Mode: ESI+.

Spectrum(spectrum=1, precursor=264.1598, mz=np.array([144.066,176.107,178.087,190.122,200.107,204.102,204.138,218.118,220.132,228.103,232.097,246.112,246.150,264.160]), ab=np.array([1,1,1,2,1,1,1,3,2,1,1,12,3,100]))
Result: The ion is C15H22NO3+. Retention time: 0.7 min.

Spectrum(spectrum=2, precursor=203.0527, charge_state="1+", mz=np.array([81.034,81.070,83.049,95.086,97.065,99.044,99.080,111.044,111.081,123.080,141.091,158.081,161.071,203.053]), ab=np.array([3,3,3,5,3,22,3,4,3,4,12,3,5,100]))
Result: Ion formula probably C6H12NaO6+. (p = 0.65). Retention time: 0.8 min.
Annotated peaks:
- 203.053: C6H12NaO6+ precursor
- 111.044: C6H7O2+ (loss of H5NaO4)
- 99.044: C5H7O2+ (loss of CH5NaO4)
- 83.049: C5H7O+ (loss of CH5NaO5)
- 81.034: C5H5O+ (loss of CH7NaO5)

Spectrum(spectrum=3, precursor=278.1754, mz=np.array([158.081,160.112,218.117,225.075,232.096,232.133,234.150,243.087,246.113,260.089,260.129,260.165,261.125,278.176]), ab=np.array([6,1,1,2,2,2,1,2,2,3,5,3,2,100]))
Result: Ion formula probably C16H24NO3+. (p = 0.85). Retention time: 0.8 min.
Annotated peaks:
- 278.176: C16H24NO3+ precursor
- 260.165: C16H22NO2+ (loss of H2O)
- 232.133: C14H18NO2+ (loss of C2H6O)
- 218.117: C13H16NO2+ (loss of C3H8O)
- 160.112: C11H14N+ (loss of C5H10O3)
- 158.081: C7H12NO3+ (loss of C9H12)

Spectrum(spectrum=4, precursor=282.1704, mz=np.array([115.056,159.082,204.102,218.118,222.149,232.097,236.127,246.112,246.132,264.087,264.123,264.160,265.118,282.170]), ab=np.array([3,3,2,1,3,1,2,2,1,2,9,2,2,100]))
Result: The ion is C15H24NO4+. Another ion of the same compound would help confirm this. Retention time: 0.7 min.

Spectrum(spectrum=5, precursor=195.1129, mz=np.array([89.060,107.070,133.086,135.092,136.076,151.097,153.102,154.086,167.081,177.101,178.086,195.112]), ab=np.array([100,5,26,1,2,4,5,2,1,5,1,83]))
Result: C10H15N2O2+; most likely C10H14N2O2 as [M+H]+. No structure assigned. (p = 0.80). Retention time: 1.1 min.
Chance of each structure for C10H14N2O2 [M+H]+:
- O=C1C2CCCN2C(=O)C2CCCN12, p=0.11
- Laccarin, CC(O)=C1C(O)=NC2C1=NCCC2C, p=0.04
- other, p=0.85
Annotated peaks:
- 195.112: C10H15N2O2+ precursor
- 153.102: C8H13N2O+ (loss of C2H2O)

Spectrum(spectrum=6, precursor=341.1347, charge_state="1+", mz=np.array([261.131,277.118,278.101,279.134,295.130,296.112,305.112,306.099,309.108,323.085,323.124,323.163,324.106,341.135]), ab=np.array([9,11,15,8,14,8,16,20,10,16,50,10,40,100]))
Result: C15H21N2O7+; most likely C15H20N2O7 as [M+H]+. No structure assigned. Likely class: Carboxylic acids and derivatives. (p = 0.87). Retention time: 0.8 min.
Annotated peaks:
- 341.135: C15H21N2O7+ precursor
- 323.124: C15H19N2O6+ (loss of H2O)
- 309.108: C14H17N2O6+ (loss of CH4O)
- 295.130: C14H19N2O5+ (loss of CH2O2)
- 279.134: C14H19N2O4+ (loss of CH2O3)
- 277.118: C14H17N2O4+ (loss of CH2O2 + H2O)

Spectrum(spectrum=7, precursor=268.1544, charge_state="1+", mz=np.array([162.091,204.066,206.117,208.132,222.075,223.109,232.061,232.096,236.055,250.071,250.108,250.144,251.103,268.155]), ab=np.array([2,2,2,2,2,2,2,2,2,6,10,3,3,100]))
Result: The ion is C14H22NO4+. Another ion of the same compound would help confirm this. Retention time: 1.1 min.

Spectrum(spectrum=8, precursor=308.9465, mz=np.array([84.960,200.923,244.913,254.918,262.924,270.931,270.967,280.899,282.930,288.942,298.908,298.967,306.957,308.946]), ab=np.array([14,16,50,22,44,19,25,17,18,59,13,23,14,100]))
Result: Reads as inorganic or metal-containing ion. (p = 0.80). Retention time: 0.6 min.

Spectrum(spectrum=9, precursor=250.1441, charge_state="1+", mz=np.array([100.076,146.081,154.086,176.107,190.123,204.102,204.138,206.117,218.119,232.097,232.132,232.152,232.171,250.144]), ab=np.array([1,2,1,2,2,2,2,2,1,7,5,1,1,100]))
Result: The ion is C14H20NO3+. (p = 1.00). Retention time: 0.7 min.
Annotated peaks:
- 250.144: C14H20NO3+ precursor
- 218.119: C13H16NO2+ (loss of CH4O)
- 206.117: C12H16NO2+ (loss of C2H4O)
- 204.138: C13H18NO+ (loss of CH2O2)
- 204.102: C12H14NO2+ (loss of C2H6O)
- 190.123: C12H16NO+ (loss of C2H4O2)
- 176.107: C11H14NO+ (loss of C3H6O2)
- 154.086: C8H12NO2+ (loss of C6H8O)
- 146.081: C6H12NO3+ (loss of C8H8)
- 100.076: C5H10NO+ (loss of C9H10O2)

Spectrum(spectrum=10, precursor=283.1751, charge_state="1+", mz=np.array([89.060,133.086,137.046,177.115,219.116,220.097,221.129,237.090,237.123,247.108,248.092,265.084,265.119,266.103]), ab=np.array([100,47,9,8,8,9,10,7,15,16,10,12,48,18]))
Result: Fragments with one fitting formula: 137.046 C5H5N4O+, 133.086 C6H13O3+, 89.060 C4H9O2+. Retention time: 1.4 min.

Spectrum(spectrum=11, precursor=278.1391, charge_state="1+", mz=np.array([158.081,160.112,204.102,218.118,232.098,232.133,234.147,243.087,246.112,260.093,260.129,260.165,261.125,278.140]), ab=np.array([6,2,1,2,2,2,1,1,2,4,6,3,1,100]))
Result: C15H20NO4+; most likely C15H19NO4 as [M+H]+. No structure assigned. (p = 0.84). Retention time: 0.7 min.
Annotated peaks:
- 278.140: C15H20NO4+ precursor
- 260.129: C15H18NO3+ (loss of H2O)
- 246.112: C14H16NO3+ (loss of CH4O)
- 232.133: C14H18NO2+ (loss of CH2O2)
- 232.098: C13H14NO3+ (loss of C2H6O)
- 218.118: C13H16NO2+ (loss of C2H4O2)
- 204.102: C12H14NO2+ (loss of C3H6O2)
- 160.112: C11H14N+ (loss of C4H6O4)
- 158.081: C7H12NO3+ (loss of C8H8O)

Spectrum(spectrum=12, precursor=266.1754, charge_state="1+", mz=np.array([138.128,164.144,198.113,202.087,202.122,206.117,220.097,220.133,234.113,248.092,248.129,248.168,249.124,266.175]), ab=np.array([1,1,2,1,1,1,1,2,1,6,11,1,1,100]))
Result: Ion formula probably C15H24NO3+. The call may need more than this one scan. Retention time: 0.7 min.

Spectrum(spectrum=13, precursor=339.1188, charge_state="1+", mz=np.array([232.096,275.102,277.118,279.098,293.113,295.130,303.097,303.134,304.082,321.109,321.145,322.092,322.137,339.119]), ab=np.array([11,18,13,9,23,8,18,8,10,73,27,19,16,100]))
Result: C15H19N2O7+; most likely C15H18N2O7 as [M+H]+. No structure assigned. (p = 0.86). Retention time: 1.3 min.
Annotated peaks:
- 339.119: C15H19N2O7+ precursor
- 322.092: C15H16NO7+ (loss of NH3)
- 321.109: C15H17N2O6+ (loss of H2O)
- 304.082: C15H14NO6+ (loss of H2O + NH3)
- 303.097: C15H15N2O5+ (loss of 2 H2O)
- 295.130: C14H19N2O5+ (loss of CO2)
- 293.113: C14H17N2O5+ (loss of CH2O2)
- 279.098: C13H15N2O5+ (loss of C2H4O2)
- 277.118: C14H17N2O4+ (loss of CH2O3)
- 232.096: C13H14NO3+ (loss of C2H5NO4)

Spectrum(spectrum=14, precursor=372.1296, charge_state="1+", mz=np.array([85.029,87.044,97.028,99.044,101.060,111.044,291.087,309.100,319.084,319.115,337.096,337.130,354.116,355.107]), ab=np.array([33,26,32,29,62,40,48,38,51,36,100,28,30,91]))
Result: Fragments with one fitting formula: 111.044 C6H7O2+, 101.060 C5H9O2+, 99.044 C5H7O2+, 97.028 C5H5O2+, 87.044 C4H7O2+, 85.029 C4H5O2+. Retention time: 1.4 min.

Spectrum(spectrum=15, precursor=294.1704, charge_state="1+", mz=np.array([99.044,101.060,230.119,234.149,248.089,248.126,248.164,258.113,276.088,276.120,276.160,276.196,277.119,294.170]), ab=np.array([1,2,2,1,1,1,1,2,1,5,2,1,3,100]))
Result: Ion formula probably C16H24NO4+. Retention time: 0.7 min.

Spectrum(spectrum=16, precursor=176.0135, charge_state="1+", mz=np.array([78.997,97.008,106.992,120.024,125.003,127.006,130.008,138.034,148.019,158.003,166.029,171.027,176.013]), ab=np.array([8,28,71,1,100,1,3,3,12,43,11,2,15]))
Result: Losses from the precursor: H2O to 158.003, CO to 148.019. Retention time: 0.5 min.

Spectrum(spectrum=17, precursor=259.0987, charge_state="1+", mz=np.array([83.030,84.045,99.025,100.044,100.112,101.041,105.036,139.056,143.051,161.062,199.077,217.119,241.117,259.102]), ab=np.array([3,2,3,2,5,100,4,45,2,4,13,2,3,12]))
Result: Losses from the precursor: C2H4O2 to 199.077. Retention time: 0.9 min.

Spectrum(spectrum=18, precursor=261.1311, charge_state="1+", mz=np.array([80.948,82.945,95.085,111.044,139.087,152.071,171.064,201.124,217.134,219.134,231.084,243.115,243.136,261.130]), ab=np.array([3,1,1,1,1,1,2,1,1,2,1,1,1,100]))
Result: The ion is C10H22NaO6+. Another ion of the same compound would help confirm this. Retention time: 0.8 min.

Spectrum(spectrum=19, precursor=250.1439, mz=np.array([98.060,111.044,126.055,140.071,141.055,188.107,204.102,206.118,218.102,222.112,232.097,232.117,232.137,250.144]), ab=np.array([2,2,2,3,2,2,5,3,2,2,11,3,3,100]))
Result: The ion is C14H20NO3+. (p = 1.00). Retention time: 1.2 min.
Annotated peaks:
- 250.144: C14H20NO3+ precursor
- 206.118: C12H16NO2+ (loss of C2H4O)
- 204.102: C12H14NO2+ (loss of C2H6O)
- 188.107: C12H14NO+ (loss of C2H6O2)
- 141.055: C7H9O3+ (loss of C7H11N)
- 140.071: C7H10NO2+ (loss of C7H10O)
- 126.055: C6H8NO2+ (loss of C8H12O)
- 111.044: C6H7O2+ (loss of C8H13NO)
- 98.060: C5H8NO+ (loss of C9H12O2)

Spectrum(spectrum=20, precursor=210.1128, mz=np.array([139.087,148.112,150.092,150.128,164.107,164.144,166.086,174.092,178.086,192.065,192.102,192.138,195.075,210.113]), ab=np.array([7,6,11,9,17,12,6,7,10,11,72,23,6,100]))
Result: C11H16NO3+; most likely C11H15NO3 as [M+H]+. No structure assigned. (p = 0.83). Retention time: 0.7 min.
Annotated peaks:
- 210.113: C11H16NO3+ precursor
- 192.102: C11H14NO2+ (loss of H2O)
- 178.086: C10H12NO2+ (loss of CH4O)
- 174.092: C11H12NO+ (loss of 2 H2O)
- 166.086: C9H12NO2+ (loss of C2H4O)
- 164.107: C10H14NO+ (loss of CH2O2)
- 150.092: C9H12NO+ (loss of C2H4O2)
- 148.112: C10H14N+ (loss of CH2O3)

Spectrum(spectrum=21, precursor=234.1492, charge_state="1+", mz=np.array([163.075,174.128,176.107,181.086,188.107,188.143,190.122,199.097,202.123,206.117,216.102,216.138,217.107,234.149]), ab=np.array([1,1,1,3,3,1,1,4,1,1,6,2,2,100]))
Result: The ion is C14H20NO2+. Retention time: 0.7 min.

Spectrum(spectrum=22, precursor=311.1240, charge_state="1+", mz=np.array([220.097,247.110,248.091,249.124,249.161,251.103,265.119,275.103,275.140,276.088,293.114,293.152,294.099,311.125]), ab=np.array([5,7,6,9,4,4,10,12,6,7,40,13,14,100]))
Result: C14H19N2O6+; most likely C14H18N2O6 as [M+H]+. No structure assigned. (p = 0.87). Retention time: 0.8 min.
Annotated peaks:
- 311.125: C14H19N2O6+ precursor
- 293.114: C14H17N2O5+ (loss of H2O)
- 276.088: C14H14NO5+ (loss of H2O + NH3)
- 275.103: C14H15N2O4+ (loss of 2 H2O)
- 265.119: C13H17N2O4+ (loss of CH2O2)
- 251.103: C12H15N2O4+ (loss of C2H4O2)
- 249.124: C13H17N2O3+ (loss of CH2O3)
- 248.091: C13H14NO4+ (loss of CH5NO2)
- 220.097: C12H14NO3+ (loss of C2H5NO3)

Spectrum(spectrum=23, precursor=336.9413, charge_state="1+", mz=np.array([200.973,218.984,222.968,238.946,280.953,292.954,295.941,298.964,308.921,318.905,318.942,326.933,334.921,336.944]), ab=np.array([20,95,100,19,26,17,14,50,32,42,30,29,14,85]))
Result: Reads as inorganic or metal-containing ion. (p = 0.80). Retention time: 0.6 min.

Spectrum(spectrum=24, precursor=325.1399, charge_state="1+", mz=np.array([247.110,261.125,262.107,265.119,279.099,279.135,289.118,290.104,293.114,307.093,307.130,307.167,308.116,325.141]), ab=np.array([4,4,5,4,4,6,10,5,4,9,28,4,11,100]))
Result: C15H21N2O6+; most likely C15H20N2O6 as [M+H]+. No structure assigned. (p = 0.78). Retention time: 0.8 min.
Annotated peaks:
- 325.141: C15H21N2O6+ precursor
- 307.130: C15H19N2O5+ (loss of H2O)
- 293.114: C14H17N2O5+ (loss of CH4O)
- 289.118: C15H17N2O4+ (loss of 2 H2O)
- 279.135: C14H19N2O4+ (loss of CH2O2)
- 279.099: C13H15N2O5+ (loss of C2H6O)
- 265.119: C13H17N2O4+ (loss of C2H4O2)
- 262.107: C14H16NO4+ (loss of CH5NO2)

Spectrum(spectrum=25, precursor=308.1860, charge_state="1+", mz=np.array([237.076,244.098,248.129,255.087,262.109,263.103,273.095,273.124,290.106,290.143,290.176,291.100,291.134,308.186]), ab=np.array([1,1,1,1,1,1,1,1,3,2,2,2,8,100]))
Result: Ion formula probably C17H26NO4+. The call may need more than this one scan. Retention time: 0.7 min.

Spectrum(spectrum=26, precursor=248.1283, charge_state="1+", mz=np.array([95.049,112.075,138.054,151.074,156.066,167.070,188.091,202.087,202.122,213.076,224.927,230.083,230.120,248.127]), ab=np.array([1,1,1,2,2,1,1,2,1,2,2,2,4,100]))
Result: Ion formula probably C14H18NO3+. Another ion of the same compound would help confirm this. (p = 0.79). Retention time: 1.0 min.
Annotated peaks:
- 248.127: C14H18NO3+ precursor
- 202.122: C13H16NO+ (loss of CH2O2)
- 202.087: C12H12NO2+ (loss of C2H6O)
- 167.070: C9H11O3+ (loss of C5H7N)
- 156.066: C7H10NO3+ (loss of C7H8)
- 138.054: C7H8NO2+ (loss of C7H10O)
- 112.075: C6H10NO+ (loss of C8H8O2)
- 95.049: C6H7O+ (loss of C8H11NO2)

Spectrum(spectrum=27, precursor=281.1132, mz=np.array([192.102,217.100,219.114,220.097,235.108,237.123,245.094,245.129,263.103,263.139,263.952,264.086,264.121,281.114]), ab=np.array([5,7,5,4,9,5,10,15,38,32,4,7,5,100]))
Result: The ion is C13H17N2O5+. A better scan would help confirm this. Retention time: 1.3 min.

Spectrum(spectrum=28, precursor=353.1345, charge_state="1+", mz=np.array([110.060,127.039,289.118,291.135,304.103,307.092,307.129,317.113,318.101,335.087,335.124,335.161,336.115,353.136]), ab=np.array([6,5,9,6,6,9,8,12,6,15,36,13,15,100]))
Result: Ion formula probably C16H21N2O7+. (p = 0.85). Retention time: 1.0 min.
Annotated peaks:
- 353.136: C16H21N2O7+ precursor
- 335.124: C16H19N2O6+ (loss of H2O)
- 317.113: C16H17N2O5+ (loss of 2 H2O)
- 307.129: C15H19N2O5+ (loss of CH2O2)
- 307.092: C14H15N2O6+ (loss of C2H6O)
- 291.135: C15H19N2O4+ (loss of CH2O3)
- 289.118: C15H17N2O4+ (loss of CH2O2 + H2O)
- 127.039: C6H7O3+
- 110.060: C6H8NO+

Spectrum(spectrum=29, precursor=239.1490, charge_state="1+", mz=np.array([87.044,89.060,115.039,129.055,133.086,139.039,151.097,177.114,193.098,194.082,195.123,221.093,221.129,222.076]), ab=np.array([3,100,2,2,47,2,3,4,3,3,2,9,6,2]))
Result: Likely pentaethylene glycol, OCCOCCOCCOCCOCCO or a close isomer (C10H22O6, [M+H]+). Likely class: Organooxygen compounds. (p = 0.82). Retention time: 1.3 min.
Chance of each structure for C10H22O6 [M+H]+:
- pentaethylene glycol, OCCOCCOCCOCCOCCO, p=0.42
- other, p=0.58
Annotated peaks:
- 133.086: C6H13O3+ (loss of C4H10O3)
- 89.060: C4H9O2+ (loss of C6H14O4)

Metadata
Source given for the study: environmental samples
Mass spectrometer: Q Exactive
Setting: coral reef
Material: reef water dissolved organic matter
Data set: Moorea2021 Diel PearlJam Recharge
Tags: Coral reefs, DOM
MassIVE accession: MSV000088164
